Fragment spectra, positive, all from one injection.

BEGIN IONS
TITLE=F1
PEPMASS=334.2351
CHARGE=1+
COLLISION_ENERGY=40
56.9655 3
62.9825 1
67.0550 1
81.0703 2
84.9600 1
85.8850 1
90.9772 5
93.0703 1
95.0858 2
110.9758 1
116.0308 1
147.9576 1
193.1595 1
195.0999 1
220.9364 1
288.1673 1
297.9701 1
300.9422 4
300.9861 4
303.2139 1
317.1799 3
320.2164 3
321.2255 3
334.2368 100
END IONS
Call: Fragments with one fitting formula: 95.0858 C7H11+, 93.0703 C7H9+, 81.0703 C6H9+, 67.0550 C5H7+. No confident formula. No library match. Retention 8.0 min.

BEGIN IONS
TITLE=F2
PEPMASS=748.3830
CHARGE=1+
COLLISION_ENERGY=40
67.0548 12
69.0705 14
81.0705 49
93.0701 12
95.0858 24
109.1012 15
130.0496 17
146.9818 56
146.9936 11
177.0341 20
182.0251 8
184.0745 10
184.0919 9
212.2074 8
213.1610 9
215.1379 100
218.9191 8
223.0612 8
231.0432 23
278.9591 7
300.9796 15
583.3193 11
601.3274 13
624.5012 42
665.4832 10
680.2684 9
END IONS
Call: Fragments with one fitting formula: 130.0496 C5H8NO3+, 109.1012 C8H13+, 95.0858 C7H11+, 93.0701 C7H9+, 81.0705 C6H9+, 69.0705 C5H9+, 67.0548 C5H7+. No confident formula. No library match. Retention 8.0 min.

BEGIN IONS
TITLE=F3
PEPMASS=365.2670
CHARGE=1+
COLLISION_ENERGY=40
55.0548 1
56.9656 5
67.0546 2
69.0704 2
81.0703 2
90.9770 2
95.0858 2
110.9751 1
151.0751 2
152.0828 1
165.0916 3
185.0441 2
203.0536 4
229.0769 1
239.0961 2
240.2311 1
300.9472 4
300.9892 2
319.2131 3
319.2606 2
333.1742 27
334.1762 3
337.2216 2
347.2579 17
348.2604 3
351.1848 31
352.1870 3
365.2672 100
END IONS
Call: Precursor loses H2O to 347.2579. Fragments with one fitting formula: 81.0703 C6H9+, 69.0704 C5H9+, 67.0546 C5H7+. No confident formula. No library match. The spectrum may be mixed. Retention 8.0 min.

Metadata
Organism or sample type: Triticum aestivum
Instrument: Thermo Q Exactive HF-X Orbitrap
Run details: material: grain; method: positive polarity, C18; extract: 80% methanol; strain: Zhoumai 22; sample source: wheat grains; chromatography: Reversed phase; Thermo Hypersil GOLD C18 (100 x 2.1mm, 1.9um)
Title: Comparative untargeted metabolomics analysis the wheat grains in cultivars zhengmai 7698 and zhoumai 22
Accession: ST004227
